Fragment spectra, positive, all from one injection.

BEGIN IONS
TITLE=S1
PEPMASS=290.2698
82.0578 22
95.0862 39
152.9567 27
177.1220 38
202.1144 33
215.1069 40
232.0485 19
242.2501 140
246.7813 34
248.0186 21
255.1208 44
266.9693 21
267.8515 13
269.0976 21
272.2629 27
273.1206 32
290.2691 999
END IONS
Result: Best ion formula, uncertain: C16H36NO3+. A better scan would help confirm this. Retention time: 3.6 min.

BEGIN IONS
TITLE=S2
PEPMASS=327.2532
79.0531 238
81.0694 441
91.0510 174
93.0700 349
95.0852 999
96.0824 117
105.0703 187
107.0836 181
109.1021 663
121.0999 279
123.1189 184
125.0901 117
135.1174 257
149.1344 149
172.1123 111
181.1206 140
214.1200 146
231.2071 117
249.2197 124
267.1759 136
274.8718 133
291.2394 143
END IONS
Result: Ion C19H35O4+, likely [M+H]+ of C19H34O4; structure open. Likely class: Fatty Acyls. Retention time: 4.7 min.
Candidates for C19H34O4 [M+H]+, with the chance of each: Avocadyne Acetate, C#CCCCCCCCCCCCC(O)CC(O)COC(C)=O, p=0.30; 1,2-dihydroxyheptadec-16-yn-4-yl acetate, C#CCCCCCCCCCCCC(CC(O)CO)OC(C)=O, p=0.05; something else, p=0.65
Assigned peaks: 249.2197: C17H29O+ loss of C2H6O3; 181.1206: C11H17O2+ loss of C8H18O2; 135.1174: C10H15+ loss of C9H20O4; 121.0999: C9H13+; 105.0703: C8H9+; 95.0852: C7H11+; 93.0700: C7H9+; 81.0694: C6H9+; 79.0531: C6H7+

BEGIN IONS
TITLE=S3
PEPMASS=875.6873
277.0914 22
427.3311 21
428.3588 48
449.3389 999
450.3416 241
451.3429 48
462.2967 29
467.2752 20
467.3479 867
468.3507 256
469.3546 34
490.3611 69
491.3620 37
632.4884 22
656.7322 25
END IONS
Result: Best ion formula, uncertain: C58H92NaO4+. Another ion of the same compound would help confirm this. Retention time: 6.7 min.

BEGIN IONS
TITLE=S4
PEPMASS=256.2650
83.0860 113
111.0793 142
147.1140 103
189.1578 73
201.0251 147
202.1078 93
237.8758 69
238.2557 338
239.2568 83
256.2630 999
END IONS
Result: Composition C16H34NO+; not identified further. A better scan would help confirm this. Retention time: 4.2 min.

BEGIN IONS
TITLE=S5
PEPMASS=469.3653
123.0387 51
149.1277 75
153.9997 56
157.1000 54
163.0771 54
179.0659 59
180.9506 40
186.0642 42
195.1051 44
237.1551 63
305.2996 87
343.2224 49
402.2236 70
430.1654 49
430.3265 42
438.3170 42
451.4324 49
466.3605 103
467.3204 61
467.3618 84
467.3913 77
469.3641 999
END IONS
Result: Best ion formula, uncertain: C29H50NaO3+. Another ion of the same compound would help confirm this. Retention time: 7.6 min.

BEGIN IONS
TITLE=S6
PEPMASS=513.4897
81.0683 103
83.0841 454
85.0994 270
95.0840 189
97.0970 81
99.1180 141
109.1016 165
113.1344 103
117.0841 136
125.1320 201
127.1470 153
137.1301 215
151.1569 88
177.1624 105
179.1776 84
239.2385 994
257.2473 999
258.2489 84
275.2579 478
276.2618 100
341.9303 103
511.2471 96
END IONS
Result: Best ion formula, uncertain: C32H65O4+. A better scan would help confirm this. Retention time: 6.9 min.

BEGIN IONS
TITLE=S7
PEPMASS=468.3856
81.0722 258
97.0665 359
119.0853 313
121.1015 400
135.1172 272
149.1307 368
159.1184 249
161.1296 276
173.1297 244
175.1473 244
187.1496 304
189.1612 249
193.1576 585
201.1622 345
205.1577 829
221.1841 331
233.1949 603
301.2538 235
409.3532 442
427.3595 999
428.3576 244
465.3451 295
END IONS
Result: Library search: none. No confident formula. By mass alone: 135.1172 C10H15+, 121.1015 C9H13+, 119.0853 C9H11+. Retention time: 4.9 min.

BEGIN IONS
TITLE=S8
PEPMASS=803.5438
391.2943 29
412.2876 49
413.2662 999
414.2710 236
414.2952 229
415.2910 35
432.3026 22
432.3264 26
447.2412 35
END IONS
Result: Composition C48H76NaO8+; not identified further. A better scan would help confirm this. Retention time: 3.7 min.

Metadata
Sample origin: Homo sapiens
Acquired on: maXis
Sample: clinical group: healthy; material: feces; method: reverse phase C18, ESI positive, maXis II; extract: methanol-water (1:1)
Dataset: twin study
MassIVE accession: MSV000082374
